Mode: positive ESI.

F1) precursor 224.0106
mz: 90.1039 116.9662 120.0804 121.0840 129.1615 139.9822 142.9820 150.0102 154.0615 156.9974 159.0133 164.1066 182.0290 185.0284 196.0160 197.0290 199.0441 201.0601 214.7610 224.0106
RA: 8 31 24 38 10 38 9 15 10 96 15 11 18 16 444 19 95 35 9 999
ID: [M+H]+ of C10H6ClNO3; best candidate, uncertain: 7-Chlorokynurenic acid, O=C(O)c1cc(=O)c2ccc(Cl)cc2[nH]1. Eluted at 7.7 min.
Annotated peaks: m/z 224.0106 C10H7ClNO3+ (precursor) | m/z 196.0160 C9H7ClNO2+ loss of CO
Structure candidates for C10H6ClNO3 [M+H]+, most likely first: 7-Chlorokynurenic acid, O=C(O)c1cc(=O)c2ccc(Cl)cc2[nH]1 (51%) | 8-chloro-4-oxo-1H-quinoline-2-carboxylic acid, O=C(O)c1cc(=O)c2cccc(Cl)c2[nH]1 (5%) | none of these (44%)

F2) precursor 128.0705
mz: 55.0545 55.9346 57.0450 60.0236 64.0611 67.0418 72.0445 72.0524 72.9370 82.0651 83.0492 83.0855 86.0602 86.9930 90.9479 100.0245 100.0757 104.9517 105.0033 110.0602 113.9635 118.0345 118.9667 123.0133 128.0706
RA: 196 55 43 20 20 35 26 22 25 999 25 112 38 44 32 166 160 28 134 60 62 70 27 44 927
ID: The ion is C6H10NO2+. A better scan would help confirm this. Eluted at 7.7 min.
Annotated peaks: m/z 128.0706 C6H10NO2+ (precursor) | m/z 110.0602 C6H8NO+ loss of H2O | m/z 100.0757 C5H10NO+ loss of CO | m/z 82.0651 C5H8N+ loss of CH2O2 | m/z 55.0545 C4H7+ loss of C2H3NO2

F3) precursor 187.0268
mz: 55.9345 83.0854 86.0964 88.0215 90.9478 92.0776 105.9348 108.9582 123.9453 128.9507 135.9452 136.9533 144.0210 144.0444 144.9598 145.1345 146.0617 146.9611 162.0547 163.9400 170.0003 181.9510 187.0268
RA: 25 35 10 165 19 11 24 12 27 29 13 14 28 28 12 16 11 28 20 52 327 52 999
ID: Mass differences fit NH3 to 170.0003. Formula: undetermined. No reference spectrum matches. Eluted at 7.7 min.

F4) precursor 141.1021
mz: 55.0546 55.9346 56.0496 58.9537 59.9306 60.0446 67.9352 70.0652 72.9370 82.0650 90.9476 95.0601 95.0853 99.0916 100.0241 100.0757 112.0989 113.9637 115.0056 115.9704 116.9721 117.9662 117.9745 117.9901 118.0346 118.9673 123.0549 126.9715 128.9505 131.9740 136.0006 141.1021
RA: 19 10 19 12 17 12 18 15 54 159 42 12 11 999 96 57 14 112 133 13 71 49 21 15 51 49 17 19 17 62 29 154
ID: [M+H]+ of C7H12N2O; best candidate, uncertain: N-(4-cyanobutyl)acetamide, CC(=O)NCCCCC#N. Eluted at 7.7 min.
Annotated peaks: m/z 141.1021 C7H13N2O+ (precursor) | m/z 100.0757 C5H10NO+ loss of C2H3N | m/z 99.0916 C5H11N2+ loss of C2H2O | m/z 82.0650 C5H8N+ loss of C2H5NO
Structure candidates for C7H12N2O [M+H]+, most likely first: N-(4-cyanobutyl)acetamide, CC(=O)NCCCCC#N (67%) | none of these (33%)

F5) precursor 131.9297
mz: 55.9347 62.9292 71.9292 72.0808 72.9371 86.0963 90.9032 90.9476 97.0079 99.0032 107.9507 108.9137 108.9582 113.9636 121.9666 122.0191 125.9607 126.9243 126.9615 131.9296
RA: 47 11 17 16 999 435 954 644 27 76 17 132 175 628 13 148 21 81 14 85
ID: Reads as inorganic or metal-containing ion. Eluted at 7.7 min.

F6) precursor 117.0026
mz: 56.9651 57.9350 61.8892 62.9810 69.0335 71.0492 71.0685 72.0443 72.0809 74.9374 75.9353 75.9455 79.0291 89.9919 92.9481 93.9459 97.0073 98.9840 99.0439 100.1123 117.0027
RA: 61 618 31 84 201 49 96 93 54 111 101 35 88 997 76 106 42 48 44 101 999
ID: Mass differences fit HCN to 89.9919. Formula: undetermined. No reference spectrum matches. Eluted at 7.8 min.

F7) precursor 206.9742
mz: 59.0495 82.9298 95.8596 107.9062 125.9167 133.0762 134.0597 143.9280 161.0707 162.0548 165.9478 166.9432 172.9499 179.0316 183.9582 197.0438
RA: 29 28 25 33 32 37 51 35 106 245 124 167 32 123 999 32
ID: Reads as inorganic or metal-containing ion. Eluted at 7.8 min.

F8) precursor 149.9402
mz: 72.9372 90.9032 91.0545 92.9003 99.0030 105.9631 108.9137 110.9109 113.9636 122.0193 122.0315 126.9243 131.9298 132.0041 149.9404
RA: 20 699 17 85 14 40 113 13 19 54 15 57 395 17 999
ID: Reads as inorganic or metal-containing ion. Eluted at 7.8 min.

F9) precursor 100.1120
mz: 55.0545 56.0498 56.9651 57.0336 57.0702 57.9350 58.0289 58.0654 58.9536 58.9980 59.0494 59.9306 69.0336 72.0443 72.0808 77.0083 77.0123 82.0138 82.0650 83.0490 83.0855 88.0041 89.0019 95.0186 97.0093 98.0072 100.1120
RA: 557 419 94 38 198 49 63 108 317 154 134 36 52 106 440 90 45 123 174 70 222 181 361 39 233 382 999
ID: C6H14N+; most likely C6H13N as [M+H]+. No structure assigned. Eluted at 7.8 min.

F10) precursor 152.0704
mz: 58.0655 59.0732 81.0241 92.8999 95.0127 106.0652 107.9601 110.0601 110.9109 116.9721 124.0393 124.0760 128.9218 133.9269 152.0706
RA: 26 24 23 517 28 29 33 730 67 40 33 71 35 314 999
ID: C8H10NO2+; most likely C8H9NO2 as [M+H]+. No structure assigned. Eluted at 7.8 min.

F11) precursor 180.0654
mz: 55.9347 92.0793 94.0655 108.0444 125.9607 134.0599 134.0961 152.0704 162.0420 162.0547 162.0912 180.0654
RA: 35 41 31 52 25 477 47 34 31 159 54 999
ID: Likely O=C(O)CCC(=O)c1cccnc1 (C9H9NO3, [M+H]+). Eluted at 7.8 min.
Annotated peaks: m/z 180.0654 C9H10NO3+ (precursor) | m/z 162.0547 C9H8NO2+ loss of H2O | m/z 152.0704 C8H10NO2+ loss of CO | m/z 134.0599 C8H8NO+ loss of CH2O2 | m/z 108.0444 C6H6NO+ from *C(=O)c1cccnc1 | m/z 94.0655 C6H8N+ loss of C3H2O3
Structure candidates for C9H9NO3 [M+H]+, most likely first: O=C(O)CCC(=O)c1cccnc1 (75%) | none of these (25%)

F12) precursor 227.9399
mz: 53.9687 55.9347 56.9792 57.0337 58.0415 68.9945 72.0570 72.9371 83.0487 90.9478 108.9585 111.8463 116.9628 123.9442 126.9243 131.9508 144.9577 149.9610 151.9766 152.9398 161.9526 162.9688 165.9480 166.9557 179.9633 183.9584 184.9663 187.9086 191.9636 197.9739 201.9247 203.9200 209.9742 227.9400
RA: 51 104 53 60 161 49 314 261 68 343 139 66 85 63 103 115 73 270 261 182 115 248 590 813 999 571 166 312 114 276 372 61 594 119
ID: Reads as inorganic or metal-containing ion. Eluted at 7.8 min.

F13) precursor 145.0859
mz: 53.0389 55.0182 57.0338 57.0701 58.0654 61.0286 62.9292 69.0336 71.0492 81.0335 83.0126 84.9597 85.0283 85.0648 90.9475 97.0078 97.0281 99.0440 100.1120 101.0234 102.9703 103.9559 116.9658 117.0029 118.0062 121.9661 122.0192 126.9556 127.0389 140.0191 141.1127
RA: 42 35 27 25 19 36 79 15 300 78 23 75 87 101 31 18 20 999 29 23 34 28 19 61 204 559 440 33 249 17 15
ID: C7H13O3+; most likely C7H12O3 as [M+H]+. No structure assigned. Eluted at 7.8 min.

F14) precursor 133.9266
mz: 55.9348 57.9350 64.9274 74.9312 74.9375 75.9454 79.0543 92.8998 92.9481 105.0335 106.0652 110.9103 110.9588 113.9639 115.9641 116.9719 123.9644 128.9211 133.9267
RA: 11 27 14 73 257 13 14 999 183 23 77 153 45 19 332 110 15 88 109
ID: Reads as inorganic or metal-containing ion. Eluted at 7.8 min.

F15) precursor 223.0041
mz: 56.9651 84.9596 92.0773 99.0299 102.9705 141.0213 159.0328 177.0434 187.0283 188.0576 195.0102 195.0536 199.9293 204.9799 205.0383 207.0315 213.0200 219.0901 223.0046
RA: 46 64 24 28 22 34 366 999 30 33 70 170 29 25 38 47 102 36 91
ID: Reads as metal adduct ion. Eluted at 7.8 min.

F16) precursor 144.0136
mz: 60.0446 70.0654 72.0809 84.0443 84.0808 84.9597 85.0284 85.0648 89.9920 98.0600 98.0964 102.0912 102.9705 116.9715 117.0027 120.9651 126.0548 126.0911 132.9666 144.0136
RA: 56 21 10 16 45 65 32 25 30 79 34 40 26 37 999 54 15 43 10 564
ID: Mass differences fit HCN to 117.0027. Formula: undetermined. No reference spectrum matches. Eluted at 7.8 min.

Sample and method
Organism or sample type: Homo sapiens
Material: serum (reference material SRM 971)
Method: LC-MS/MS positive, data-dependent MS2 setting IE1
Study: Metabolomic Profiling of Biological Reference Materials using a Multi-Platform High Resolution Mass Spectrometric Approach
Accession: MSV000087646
